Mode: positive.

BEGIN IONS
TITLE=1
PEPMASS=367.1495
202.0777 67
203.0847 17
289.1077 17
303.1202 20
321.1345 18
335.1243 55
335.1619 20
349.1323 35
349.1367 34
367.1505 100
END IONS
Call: Ion formula probably C17H23N2O7+. This ion alone may not settle the call. Retention time: 235 s.

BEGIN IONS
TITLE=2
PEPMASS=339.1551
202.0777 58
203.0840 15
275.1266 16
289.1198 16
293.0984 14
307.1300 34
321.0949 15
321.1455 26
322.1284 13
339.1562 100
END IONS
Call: The ion is C16H23N2O6+. Retention time: 235 s.

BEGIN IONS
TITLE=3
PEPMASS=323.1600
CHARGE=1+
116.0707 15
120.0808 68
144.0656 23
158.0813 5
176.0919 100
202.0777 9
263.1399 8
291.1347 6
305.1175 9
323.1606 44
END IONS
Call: Likely COC(=O)CCC(NC(=O)C(N)Cc1ccccc1)C(=O)OC or a close isomer (C16H22N2O5, [M+H]+). Retention time: 236 s.
Ranked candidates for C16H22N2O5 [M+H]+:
COC(=O)CCC(NC(=O)C(N)Cc1ccccc1)C(=O)OC, p=0.72
something else, p=0.28

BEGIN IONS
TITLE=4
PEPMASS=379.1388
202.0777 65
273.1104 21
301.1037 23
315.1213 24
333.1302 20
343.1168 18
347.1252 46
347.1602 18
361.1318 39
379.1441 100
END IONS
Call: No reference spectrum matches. No confident formula. Precursor loses 2 H2O to 343.1168. Retention time: 238 s.

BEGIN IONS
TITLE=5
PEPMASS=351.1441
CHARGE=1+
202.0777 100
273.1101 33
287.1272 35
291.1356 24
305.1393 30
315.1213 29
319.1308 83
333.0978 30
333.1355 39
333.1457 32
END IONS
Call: Ion formula probably C18H23O7+. This ion alone may not settle the call. Retention time: 239 s.

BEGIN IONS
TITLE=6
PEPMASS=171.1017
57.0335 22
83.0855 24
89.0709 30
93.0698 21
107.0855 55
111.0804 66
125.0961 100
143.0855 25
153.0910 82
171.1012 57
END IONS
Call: C9H15O3+; most likely C9H14O3 as [M+H]+. No structure assigned. Retention time: 240 s.

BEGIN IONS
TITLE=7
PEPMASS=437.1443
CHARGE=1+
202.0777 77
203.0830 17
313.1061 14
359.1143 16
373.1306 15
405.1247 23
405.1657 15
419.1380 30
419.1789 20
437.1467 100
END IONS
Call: Ion formula probably C21H25O10+. Retention time: 242 s.

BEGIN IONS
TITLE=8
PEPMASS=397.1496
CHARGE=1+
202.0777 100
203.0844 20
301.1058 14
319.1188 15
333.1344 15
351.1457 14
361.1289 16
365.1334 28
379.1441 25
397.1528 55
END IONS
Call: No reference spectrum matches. No confident formula. Precursor loses 2 H2O to 361.1289, CH2O2 + H2O to 333.1344. Retention time: 243 s.

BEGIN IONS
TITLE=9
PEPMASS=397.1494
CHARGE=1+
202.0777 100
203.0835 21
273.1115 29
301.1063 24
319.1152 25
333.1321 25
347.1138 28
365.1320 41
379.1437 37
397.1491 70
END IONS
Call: C19H25O9+; most likely C19H24O9 as [M+H]+. No structure assigned. This scan alone may not settle the call. Retention time: 249 s.

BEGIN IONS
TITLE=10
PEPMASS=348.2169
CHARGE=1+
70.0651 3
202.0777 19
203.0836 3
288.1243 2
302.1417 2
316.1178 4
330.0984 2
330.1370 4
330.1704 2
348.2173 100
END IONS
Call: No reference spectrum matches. Formula candidates: C20H30NO4+ (score 0.11, explains 13%). Small ions: 70.0651 C4H8N+. Retention time: 250 s.

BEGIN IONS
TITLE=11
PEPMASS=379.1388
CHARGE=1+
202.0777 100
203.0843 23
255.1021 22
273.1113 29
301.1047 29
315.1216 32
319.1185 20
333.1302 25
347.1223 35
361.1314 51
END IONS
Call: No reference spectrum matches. No confident formula. Precursor loses C2H4O2 to 319.1185, CH2O2 + H2O to 315.1216. Retention time: 253 s.

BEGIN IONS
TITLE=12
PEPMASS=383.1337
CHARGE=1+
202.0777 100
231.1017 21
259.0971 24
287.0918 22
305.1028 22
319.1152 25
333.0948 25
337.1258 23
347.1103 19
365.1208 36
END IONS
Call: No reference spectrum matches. No confident formula. Retention time: 253 s.

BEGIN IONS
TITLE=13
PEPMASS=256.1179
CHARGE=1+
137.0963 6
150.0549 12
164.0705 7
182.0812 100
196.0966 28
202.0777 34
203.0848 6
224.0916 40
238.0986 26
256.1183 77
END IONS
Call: Ion formula probably C12H18NO5+. Retention time: 254 s.

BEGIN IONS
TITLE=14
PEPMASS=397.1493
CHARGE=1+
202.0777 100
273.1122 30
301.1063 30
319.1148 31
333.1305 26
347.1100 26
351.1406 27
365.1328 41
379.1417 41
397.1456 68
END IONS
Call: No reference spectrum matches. No confident formula. Retention time: 255 s.

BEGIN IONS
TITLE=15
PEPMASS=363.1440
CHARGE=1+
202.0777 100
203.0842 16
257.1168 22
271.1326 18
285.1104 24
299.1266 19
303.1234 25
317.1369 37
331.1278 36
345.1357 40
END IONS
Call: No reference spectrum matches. No confident formula. Precursor loses C2H4O2 to 303.1234. Retention time: 258 s.

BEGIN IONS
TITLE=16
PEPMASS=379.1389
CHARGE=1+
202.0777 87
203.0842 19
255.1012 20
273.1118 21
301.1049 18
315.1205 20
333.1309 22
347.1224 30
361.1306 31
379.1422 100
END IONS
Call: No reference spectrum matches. No confident formula. Retention time: 258 s.

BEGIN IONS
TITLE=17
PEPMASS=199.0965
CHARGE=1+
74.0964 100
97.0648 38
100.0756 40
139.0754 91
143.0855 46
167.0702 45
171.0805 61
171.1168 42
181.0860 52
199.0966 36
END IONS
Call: C10H15O4+; most likely C10H14O4 as [M+H]+. No structure assigned. Retention time: 263 s.

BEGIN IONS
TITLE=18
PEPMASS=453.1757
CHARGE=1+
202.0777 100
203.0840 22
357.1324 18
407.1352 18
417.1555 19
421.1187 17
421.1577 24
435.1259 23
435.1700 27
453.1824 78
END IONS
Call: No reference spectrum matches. No confident formula. Precursor loses 2 H2O to 417.1555. Retention time: 264 s.

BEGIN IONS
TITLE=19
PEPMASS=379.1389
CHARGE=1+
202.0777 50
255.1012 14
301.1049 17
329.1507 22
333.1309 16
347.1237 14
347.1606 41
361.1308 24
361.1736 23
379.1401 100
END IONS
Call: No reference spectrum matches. No confident formula. Retention time: 264 s.

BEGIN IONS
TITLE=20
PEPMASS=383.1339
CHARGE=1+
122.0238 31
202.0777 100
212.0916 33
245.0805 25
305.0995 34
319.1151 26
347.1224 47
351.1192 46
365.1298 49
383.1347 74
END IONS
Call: The ion is C18H23O9+. This scan alone may not settle the call. Retention time: 267 s.

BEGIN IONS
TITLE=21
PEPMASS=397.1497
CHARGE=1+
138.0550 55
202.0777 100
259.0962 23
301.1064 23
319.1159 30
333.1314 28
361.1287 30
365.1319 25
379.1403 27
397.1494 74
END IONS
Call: C19H25O9+; most likely C19H24O9 as [M+H]+. No structure assigned. This scan alone may not settle the call. Retention time: 267 s.

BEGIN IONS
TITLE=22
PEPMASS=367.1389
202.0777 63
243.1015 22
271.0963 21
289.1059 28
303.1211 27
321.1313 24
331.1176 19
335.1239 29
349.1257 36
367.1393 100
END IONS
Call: Fragments: 271.0963 C16H15O4+, 243.1015 C15H15O3+. C18H23O8+; most likely C18H22O8 as [M+H]+. No structure assigned. Retention time: 267 s.

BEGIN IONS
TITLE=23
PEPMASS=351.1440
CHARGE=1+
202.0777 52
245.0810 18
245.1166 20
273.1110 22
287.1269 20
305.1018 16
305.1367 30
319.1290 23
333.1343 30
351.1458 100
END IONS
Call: C18H23O7+; most likely C18H22O7 as [M+H]+. No structure assigned. Retention time: 267 s.

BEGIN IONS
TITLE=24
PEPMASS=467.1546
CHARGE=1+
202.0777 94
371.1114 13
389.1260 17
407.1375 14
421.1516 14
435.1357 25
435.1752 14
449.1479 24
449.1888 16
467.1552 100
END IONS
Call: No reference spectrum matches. No confident formula. Retention time: 268 s.

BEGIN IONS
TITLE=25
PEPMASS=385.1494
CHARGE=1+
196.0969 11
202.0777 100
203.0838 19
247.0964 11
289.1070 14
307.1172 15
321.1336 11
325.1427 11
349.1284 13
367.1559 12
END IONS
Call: Ion formula probably C18H25O9+. Retention time: 268 s.

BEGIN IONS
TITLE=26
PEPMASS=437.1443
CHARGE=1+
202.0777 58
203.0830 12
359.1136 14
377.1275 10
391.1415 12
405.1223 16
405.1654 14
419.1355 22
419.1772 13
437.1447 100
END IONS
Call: Ion formula probably C21H25O10+. Retention time: 269 s.

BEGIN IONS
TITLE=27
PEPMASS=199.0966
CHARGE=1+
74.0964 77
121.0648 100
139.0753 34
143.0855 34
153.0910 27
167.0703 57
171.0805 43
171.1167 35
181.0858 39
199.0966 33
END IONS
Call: C10H15O4+; most likely C10H14O4 as [M+H]+. No structure assigned. Retention time: 270 s.

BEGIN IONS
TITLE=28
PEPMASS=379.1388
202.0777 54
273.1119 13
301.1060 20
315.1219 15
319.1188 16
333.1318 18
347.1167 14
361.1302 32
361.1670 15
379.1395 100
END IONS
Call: C19H23O8+; most likely C19H22O8 as [M+H]+. No structure assigned. Retention time: 271 s.

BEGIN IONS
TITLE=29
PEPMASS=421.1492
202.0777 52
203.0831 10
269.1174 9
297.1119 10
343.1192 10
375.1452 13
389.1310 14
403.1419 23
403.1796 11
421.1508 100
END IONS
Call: Peaks explained: 297.1119 C18H17O4+, 269.1174 C17H17O3+. C21H25O9+; most likely C21H24O9 as [M+H]+. No structure assigned. Retention time: 271 s.

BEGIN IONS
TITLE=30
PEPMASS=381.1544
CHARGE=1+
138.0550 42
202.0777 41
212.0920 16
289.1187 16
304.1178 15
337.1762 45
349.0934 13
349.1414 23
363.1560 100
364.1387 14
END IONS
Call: The ion is C19H25O8+. This scan alone may not settle the call. Some main peaks are unassigned, so the spectrum may be mixed. Retention time: 273 s.

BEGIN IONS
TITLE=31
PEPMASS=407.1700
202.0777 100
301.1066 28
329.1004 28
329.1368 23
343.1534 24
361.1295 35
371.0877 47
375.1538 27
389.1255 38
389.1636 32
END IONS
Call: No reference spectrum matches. No confident formula. Precursor loses CH2O2 + H2O to 343.1534. Retention time: 274 s.

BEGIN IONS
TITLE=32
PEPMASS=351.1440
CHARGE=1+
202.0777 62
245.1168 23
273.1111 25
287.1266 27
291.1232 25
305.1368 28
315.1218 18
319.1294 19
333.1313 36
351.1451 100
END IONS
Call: C18H23O7+; most likely C18H22O7 as [M+H]+. No structure assigned. Retention time: 275 s.

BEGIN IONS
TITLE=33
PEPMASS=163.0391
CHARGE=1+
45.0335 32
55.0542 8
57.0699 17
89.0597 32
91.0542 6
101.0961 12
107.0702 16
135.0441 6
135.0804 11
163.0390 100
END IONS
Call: Assigned ions: 135.0441 C8H7O2+, 91.0542 C7H7+. Ion formula probably C9H7O3+. Retention time: 276 s.

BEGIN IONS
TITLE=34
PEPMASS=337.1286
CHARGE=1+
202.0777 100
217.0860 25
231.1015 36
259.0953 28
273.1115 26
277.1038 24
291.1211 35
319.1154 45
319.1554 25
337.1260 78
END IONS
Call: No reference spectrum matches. No confident formula. Precursor loses CH2O2 + H2O to 273.1115. Retention time: 276 s.

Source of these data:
Listed for the study as a whole: Synechococcus, environmental samples
Instrument: Orbitrap Exploris 480
Study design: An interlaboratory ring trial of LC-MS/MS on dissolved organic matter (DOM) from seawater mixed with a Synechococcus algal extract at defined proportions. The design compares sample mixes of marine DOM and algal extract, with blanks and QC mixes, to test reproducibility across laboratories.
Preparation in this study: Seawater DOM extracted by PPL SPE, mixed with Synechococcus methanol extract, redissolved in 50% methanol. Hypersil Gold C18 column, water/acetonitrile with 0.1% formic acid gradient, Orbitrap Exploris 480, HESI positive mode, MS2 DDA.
This injection: material: DOM extract with medium algal extract (15 ug); method: Pos mode, MS2, Orbitrap Exploris 480, C18
Data set: DOM Interlab Ring Trial LCMS - Lab 26
Keywords: LCMS, DOM, Algal, Interlab
